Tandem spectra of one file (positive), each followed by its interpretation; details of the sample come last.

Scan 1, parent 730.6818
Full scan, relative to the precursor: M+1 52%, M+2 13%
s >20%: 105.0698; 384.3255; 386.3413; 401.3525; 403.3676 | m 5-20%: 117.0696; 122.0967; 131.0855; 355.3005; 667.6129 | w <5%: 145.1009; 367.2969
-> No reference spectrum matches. Candidate ion formulas, none certain: C46H88N3O3+, score 0.50. By mass alone: 131.0855 C10H11+, 117.0696 C9H9+, 105.0698 C8H9+. It comes off at 17.2 min.

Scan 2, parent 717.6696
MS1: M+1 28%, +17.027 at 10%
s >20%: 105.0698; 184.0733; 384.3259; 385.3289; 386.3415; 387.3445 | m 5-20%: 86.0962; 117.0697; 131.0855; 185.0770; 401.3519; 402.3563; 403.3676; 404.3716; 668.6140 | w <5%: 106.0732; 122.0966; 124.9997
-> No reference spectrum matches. Formula: undetermined. By mass alone: 131.0855 C10H11+, 105.0698 C8H9+, 86.0962 C5H12N+. It comes off at 17.2 min.

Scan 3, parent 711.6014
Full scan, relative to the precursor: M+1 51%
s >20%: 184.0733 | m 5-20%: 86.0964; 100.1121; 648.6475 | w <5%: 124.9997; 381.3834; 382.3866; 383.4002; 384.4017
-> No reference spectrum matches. Formula: undetermined. By mass alone: 100.1121 C6H14N+, 86.0964 C5H12N+. It comes off at 17.2 min.

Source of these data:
Species: Homo sapiens
Mass spectrometer: Thermo Q Exactive Orbitrap
Sample: time: 24 hours; strain: A549; method: reversed phase C30, positive mode; genotype: wild type; material: lung cancer cells; sample source: A549 cell line
Study: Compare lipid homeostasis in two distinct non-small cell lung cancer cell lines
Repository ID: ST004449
